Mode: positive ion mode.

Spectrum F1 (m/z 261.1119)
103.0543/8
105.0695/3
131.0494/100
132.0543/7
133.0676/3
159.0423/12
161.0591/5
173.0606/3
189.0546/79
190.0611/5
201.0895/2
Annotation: [M+H]+ of C15H16O4; a weak lead is Isomeranzin, COc1ccc2ccc(=O)oc2c1CC(=O)C(C)C or something close to it. Likely class: Coumarins and derivatives. (p = 0.56). It comes off at 5.3 min.
Assigned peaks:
  189.0546: C11H9O3+ loss of C4H8O
  161.0591: C10H9O2+
  131.0494: C9H7O+
  103.0543: C8H7+
Ranked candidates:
  Meranzin, COc1ccc2ccc(=O)oc2c1CC(O)C(C)(C)O as [M+H-H2O]+ (0.13)
  Isomeranzin, COc1ccc2ccc(=O)oc2c1CC(=O)C(C)C as [M+H]+ (0.09)
  Meranzin, COc1ccc2ccc(=O)oc2c1CC1OC1(C)C as [M+H]+ (0.08)
  other (0.70)

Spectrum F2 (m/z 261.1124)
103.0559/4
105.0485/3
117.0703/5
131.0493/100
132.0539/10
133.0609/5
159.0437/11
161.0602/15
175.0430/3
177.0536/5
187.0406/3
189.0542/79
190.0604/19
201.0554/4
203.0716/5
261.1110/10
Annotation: [M+H]+ of C15H16O4; a weak lead is Isomeranzin, COc1ccc2ccc(=O)oc2c1CC(=O)C(C)C or something close to it. Likely class: Coumarins and derivatives. (p = 0.56). It comes off at 5.4 min.
Assigned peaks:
  261.1110: precursor
  189.0542: C11H9O3+ loss of C4H8O
  161.0602: C10H9O2+
  159.0437: C10H7O2+
  131.0493: C9H7O+
  117.0703: C9H9+
Ranked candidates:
  Meranzin, COc1ccc2ccc(=O)oc2c1CC(O)C(C)(C)O as [M+H-H2O]+ (0.13)
  Isomeranzin, COc1ccc2ccc(=O)oc2c1CC(=O)C(C)C as [M+H]+ (0.09)
  Meranzin, COc1ccc2ccc(=O)oc2c1CC1OC1(C)C as [M+H]+ (0.08)
  other (0.70)

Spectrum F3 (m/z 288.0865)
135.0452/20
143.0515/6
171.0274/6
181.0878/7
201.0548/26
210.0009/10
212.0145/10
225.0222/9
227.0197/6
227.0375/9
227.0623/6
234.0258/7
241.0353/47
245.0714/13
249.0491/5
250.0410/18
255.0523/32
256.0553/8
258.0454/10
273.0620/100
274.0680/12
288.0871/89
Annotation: Ion C15H14NO5+, likely [M+H]+ of C15H13NO5; structure open. It comes off at 5.4 min.

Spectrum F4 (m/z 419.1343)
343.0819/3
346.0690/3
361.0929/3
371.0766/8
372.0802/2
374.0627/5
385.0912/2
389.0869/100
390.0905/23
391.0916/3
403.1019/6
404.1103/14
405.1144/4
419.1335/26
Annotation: [M+H]+ of C21H22O9; a weak lead is 7-Hydroxy-3,3',4',5,6,8-hexamethoxyflavone, COc1ccc(-c2oc3c(OC)c(O)c(OC)c(OC)c3c(=O)c2OC)cc1OC or something close to it. Likely class: Flavonoids. (p = 0.53). It comes off at 5.4 min.
Assigned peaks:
  419.1335: precursor
  404.1103: C20H20O9+•
  403.1019: C20H19O9+ loss of CH4
  389.0869: C19H17O9+ loss of C2H6
  371.0766: C19H15O8+ loss of C2H8O
Ranked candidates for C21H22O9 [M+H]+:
  COc1ccc(-c2oc3c(OC)c(OC)c(OC)c(O)c3c(=O)c2OC)cc1OC (0.30)
  Natsudaidain, COc1ccc(-c2oc3c(OC)c(OC)c(OC)c(OC)c3c(=O)c2O)cc1OC (0.07)
  7-Hydroxy-3,3',4',5,6,8-hexamethoxyflavone, COc1ccc(-c2oc3c(OC)c(O)c(OC)c(OC)c3c(=O)c2OC)cc1OC (0.05)
  Gardenin A, COc1cc(-c2cc(=O)c3c(O)c(OC)c(OC)c(OC)c3o2)cc(OC)c1OC (0.03)
  other (0.55)

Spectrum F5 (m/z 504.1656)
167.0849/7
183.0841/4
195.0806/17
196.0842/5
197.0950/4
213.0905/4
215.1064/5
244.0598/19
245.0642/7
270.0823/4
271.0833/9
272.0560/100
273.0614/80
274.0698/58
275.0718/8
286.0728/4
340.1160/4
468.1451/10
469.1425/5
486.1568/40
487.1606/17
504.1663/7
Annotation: No confident match or formula. It comes off at 5.5 min.

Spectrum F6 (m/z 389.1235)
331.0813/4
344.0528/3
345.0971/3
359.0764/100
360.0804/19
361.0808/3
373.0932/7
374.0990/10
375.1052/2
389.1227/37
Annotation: [M+H]+ of C20H20O8; a weak lead is COc1ccc(-c2oc3c(OC)c(OC)cc(OC)c3c(=O)c2O)cc1OC or something close to it. Likely class: Flavonoids. (p = 0.51). It comes off at 5.5 min.
Assigned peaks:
  389.1227: precursor
  373.0932: C19H17O8+ loss of CH4
  359.0764: C18H15O8+ loss of C2H6
Ranked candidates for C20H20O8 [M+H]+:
  COc1ccc(-c2oc3c(OC)c(OC)cc(OC)c3c(=O)c2O)cc1OC (0.24)
  5-Hydroxy-3,7,8,3',4'-pentamethoxyflavone, COc1ccc(-c2oc3c(OC)c(OC)cc(O)c3c(=O)c2OC)cc1OC (0.15)
  other (0.61)

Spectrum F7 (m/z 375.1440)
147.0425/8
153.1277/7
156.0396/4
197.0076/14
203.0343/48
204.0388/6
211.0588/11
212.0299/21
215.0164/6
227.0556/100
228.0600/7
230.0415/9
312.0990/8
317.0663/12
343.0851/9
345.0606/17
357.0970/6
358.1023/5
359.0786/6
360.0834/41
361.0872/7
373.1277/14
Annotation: Ion formula probably C20H23O7+. Likely class: Coumarins and derivatives. (p = 0.54). It comes off at 5.6 min.
Assigned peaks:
  317.0663: C16H13O7+ loss of C4H10
  227.0556: C10H11O6+
  203.0343: C11H7O4+
  197.0076: C8H5O6+
  153.1277: C10H17O+

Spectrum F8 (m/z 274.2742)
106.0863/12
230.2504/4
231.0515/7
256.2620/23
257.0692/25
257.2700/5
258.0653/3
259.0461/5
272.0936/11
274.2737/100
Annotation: Ion formula C16H36NO2+; adduct and structure open. It comes off at 5.8 min.

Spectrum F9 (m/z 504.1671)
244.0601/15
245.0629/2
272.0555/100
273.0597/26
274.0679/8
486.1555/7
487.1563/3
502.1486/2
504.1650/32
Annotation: Tentative formulas, best first: C28H26NO8+ (score 0.61, explains 82%). Under C28H26NO8+: main product ions: 486.1555 C28H24NO7+, 272.0555 C14H10NO5+, 244.0601 C13H10NO4+. It comes off at 5.8 min.

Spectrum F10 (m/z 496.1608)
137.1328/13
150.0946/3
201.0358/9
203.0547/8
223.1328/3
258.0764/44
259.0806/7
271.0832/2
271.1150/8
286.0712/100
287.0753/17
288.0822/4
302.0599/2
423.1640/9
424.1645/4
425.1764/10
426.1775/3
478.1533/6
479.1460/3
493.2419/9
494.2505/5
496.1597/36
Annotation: Ion C26H26NO9+, likely [M+H]+ of C26H25NO9; structure open. (p = 0.74). It comes off at 6.0 min.
Assigned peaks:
  496.1597: precursor
  286.0712: C15H12NO5+
  258.0764: C14H12NO4+
  203.0547: C8H11O6+
  137.1328: C10H17+
Ranked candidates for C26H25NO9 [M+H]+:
  COc1cc(O)c2c(=O)c3ccc4c(c3n(C)c2c1)OC(CO)C(c1cc(OC)c(O)c(OC)c1)O4 (in silico) (0.14)
  other (0.86)

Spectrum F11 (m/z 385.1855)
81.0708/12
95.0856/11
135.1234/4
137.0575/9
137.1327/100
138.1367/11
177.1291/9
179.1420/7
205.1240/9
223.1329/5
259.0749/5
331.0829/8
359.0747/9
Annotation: Low-mass fragments fit 137.1327 C10H17+, 95.0856 C7H11+. It comes off at 6.0 min.

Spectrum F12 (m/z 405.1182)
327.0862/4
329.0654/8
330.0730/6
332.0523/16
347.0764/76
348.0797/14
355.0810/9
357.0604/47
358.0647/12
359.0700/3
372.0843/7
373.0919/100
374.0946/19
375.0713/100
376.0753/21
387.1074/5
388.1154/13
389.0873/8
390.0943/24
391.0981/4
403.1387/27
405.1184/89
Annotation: [M+H]+ of C20H20O9; a weak lead is 5,7-Dihydroxy-3,6,8,3',4'-pentamethoxyflavone, COc1ccc(-c2oc3c(OC)c(O)c(OC)c(O)c3c(=O)c2OC)cc1OC or something close to it. Likely class: Flavonoids. (p = 0.51). It comes off at 6.3 min.
Assigned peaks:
  405.1184: precursor
  390.0943: C19H18O9+•
  389.0873: C19H17O9+ loss of CH4
  388.1154: C20H20O8+•
  387.1074: C20H19O8+ loss of H2O
  375.0713: C18H15O9+ loss of C2H6
  373.0919: C19H17O8+ loss of CH4O
  357.0604: C18H13O8+ loss of C2H8O
  355.0810: C19H15O7+ loss of CH6O2
  347.0764: C17H15O8+ loss of C3H6O
  332.0523: C16H12O8+•
  329.0654: C17H13O7+ loss of C3H8O2
Ranked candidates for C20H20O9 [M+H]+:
  COc1ccc(-c2oc3c(OC)c(OC)c(O)c(O)c3c(=O)c2OC)cc1OC (0.16)
  5,7-Dihydroxy-3,6,8,3',4'-pentamethoxyflavone, COc1ccc(-c2oc3c(OC)c(O)c(OC)c(O)c3c(=O)c2OC)cc1OC (0.11)
  3,5-dihydroxy-6,7,8,3',4'-pentamethoxyflavone, COc1ccc(-c2oc3c(OC)c(OC)c(OC)c(O)c3c(=O)c2O)cc1OC (0.04)
  other (0.69)

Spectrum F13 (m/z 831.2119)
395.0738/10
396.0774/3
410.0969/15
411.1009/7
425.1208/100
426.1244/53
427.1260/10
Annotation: Ion formula probably C40H40NaO18+. A better scan would help confirm this. (p = 0.85). It comes off at 6.3 min.
Assigned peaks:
  425.1208: C21H22NaO8+
  410.0969: C20H19NaO8+•
  395.0738: C19H16NaO8+

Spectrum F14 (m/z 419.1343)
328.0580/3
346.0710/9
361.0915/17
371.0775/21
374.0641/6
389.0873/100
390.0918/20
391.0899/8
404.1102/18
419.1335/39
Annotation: [M+H]+ of C21H22O9; a weak lead is 7-Hydroxy-3,3',4',5,6,8-hexamethoxyflavone, COc1ccc(-c2oc3c(OC)c(O)c(OC)c(OC)c3c(=O)c2OC)cc1OC or something close to it. Likely class: Flavonoids. (p = 0.53). It comes off at 6.6 min.
Assigned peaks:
  419.1335: precursor
  404.1102: C20H20O9+•
  389.0873: C19H17O9+ loss of C2H6
  371.0775: C19H15O8+ loss of C2H8O
  361.0915: C18H17O8+ loss of C3H6O
Ranked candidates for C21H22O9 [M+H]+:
  COc1ccc(-c2oc3c(OC)c(OC)c(OC)c(O)c3c(=O)c2OC)cc1OC (0.30)
  Natsudaidain, COc1ccc(-c2oc3c(OC)c(OC)c(OC)c(OC)c3c(=O)c2O)cc1OC (0.07)
  7-Hydroxy-3,3',4',5,6,8-hexamethoxyflavone, COc1ccc(-c2oc3c(OC)c(O)c(OC)c(OC)c3c(=O)c2OC)cc1OC (0.05)
  Gardenin A, COc1cc(-c2cc(=O)c3c(O)c(OC)c(OC)c(OC)c3o2)cc(OC)c1OC (0.03)
  other (0.55)

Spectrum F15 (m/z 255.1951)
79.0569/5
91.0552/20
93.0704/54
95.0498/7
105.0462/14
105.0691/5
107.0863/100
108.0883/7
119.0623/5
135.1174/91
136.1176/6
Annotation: Ion C15H27O3+, likely [M+H]+ of C15H26O3; structure open. (p = 0.83). It comes off at 6.8 min.
Assigned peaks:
  135.1174: C10H15+
  107.0863: C8H11+
  105.0691: C8H9+
  95.0498: C6H7O+
  93.0704: C7H9+
  91.0552: C7H7+

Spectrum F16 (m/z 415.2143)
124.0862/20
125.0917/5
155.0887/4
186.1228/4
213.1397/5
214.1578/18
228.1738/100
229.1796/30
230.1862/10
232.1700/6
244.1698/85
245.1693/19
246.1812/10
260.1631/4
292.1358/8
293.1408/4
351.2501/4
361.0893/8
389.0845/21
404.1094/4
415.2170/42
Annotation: Ion formula probably C22H31N4O2S+. (p = 0.64). It comes off at 7.0 min.
Assigned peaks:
  415.2170: precursor
  293.1408: C17H17N4O+
  245.1693: C12H25N2OS+
  244.1698: C16H22NO+
  232.1700: C15H22NO+
  230.1862: C11H24N3O2+
  228.1738: C16H22N+
  213.1397: C14H17N2+
  186.1228: C8H16N3O2+
  155.0887: C9H15S+
  124.0862: C6H10N3+

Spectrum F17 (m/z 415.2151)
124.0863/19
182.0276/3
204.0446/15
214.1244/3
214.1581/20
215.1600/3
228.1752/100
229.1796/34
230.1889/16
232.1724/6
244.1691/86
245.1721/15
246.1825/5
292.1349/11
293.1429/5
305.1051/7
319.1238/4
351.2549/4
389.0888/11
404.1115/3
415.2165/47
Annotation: Ion formula probably C22H31N4O2S+. (p = 0.64). It comes off at 7.0 min.
Assigned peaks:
  415.2165: precursor
  293.1429: C14H21N4OS+
  292.1349: C14H20N4OS+•
  244.1691: C16H22NO+
  232.1724: C12H26NOS+
  228.1752: C16H22N+
  124.0863: C6H10N3+

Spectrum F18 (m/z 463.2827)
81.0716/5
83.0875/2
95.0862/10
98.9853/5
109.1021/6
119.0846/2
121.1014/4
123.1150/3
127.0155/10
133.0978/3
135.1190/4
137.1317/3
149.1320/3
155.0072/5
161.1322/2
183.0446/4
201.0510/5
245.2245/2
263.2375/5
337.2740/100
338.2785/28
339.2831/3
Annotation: Ion formula probably C23H44O7P+. The call may need more than this one scan. (p = 0.71). It comes off at 7.5 min.
Assigned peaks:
  337.2740: C21H37O3+
  263.2375: C18H31O+
  183.0446: C12H7O2+
  127.0155: C2H8O4P+
  121.1014: C9H13+
  109.1021: C8H13+
  95.0862: C7H11+
Ranked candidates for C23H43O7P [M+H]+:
  CCCCCC=CCC=CCCCCCCCC(=O)OCC(O)COP(=O)(O)OCC (0.31)
  other (0.69)

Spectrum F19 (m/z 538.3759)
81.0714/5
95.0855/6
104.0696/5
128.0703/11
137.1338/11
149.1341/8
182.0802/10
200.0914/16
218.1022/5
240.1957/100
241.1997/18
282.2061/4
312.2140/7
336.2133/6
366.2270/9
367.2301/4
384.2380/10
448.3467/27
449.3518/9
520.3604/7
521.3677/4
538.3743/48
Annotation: Ion formula probably C30H52NO7+. (p = 0.68). It comes off at 7.7 min.
Assigned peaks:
  538.3743: precursor
  384.2380: C20H34NO6+
  366.2270: C20H32NO5+
  282.2061: C16H28NO3+
  240.1957: C14H26NO2+
  218.1022: C9H16NO5+
  200.0914: C9H14NO4+
  128.0703: C6H10NO2+
  95.0855: C7H11+

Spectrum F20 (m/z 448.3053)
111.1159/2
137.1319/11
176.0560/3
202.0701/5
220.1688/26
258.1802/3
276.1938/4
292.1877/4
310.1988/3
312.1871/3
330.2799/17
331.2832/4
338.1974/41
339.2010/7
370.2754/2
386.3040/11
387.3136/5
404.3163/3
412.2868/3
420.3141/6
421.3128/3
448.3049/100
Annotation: Ion formula probably C26H42NO5+. (p = 0.68). It comes off at 7.8 min.
Assigned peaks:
  448.3049: precursor
  404.3163: C25H42NO3+ loss of CO2
  387.3136: C25H41NO2+•
  370.2754: C24H36NO2+ loss of C2H6O3
  338.1974: C18H28NO5+
  330.2799: C22H36NO+
  220.1688: C14H22NO+
  176.0560: C6H10NO5+
  137.1319: C10H17+

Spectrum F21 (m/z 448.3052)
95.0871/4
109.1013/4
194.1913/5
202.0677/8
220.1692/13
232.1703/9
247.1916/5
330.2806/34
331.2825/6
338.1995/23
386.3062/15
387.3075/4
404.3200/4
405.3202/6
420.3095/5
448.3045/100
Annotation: Ion formula probably C26H42NO5+. (p = 0.68). It comes off at 7.8 min.
Assigned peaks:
  448.3045: precursor
  420.3095: C25H42NO4+ loss of CO
  386.3062: C25H40NO2+ loss of CH2O3
  330.2806: C22H36NO+
  232.1703: C15H22NO+
  220.1692: C14H22NO+
  194.1913: C13H24N+
  109.1013: C8H13+

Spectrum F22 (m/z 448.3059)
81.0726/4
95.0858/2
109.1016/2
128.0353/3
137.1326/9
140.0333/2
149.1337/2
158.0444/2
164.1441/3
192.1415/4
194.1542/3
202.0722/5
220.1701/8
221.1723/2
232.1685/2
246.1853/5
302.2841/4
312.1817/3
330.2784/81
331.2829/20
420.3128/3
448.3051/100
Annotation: Ion C26H42NO5+, likely [M+H]+ of C26H41NO5; structure open. (p = 0.71). It comes off at 7.9 min.
Assigned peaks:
  448.3051: precursor
  330.2784: C22H36NO+
  312.1817: C16H26NO5+
  302.2841: C21H36N+
  246.1853: C16H24NO+
  220.1701: C14H22NO+
  137.1326: C10H17+
Ranked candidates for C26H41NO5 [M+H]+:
  CC1CC2C3CCC4N(C)C(=O)CCC4(C)C3CCC2(C)C1C(C)OC(=O)CCC(=O)O (0.18)
  other (0.82)

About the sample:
Source given for the study: food metagenome
Instrument: maXis
Study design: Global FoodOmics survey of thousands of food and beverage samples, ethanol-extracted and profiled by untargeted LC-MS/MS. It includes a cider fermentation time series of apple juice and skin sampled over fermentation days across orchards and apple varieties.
This injection: material: food; method: C18 reverse phase, positive ESI, maXis Impact HD; extract: ethanol-water
Project: GFOP - Food - Plate1-26;28
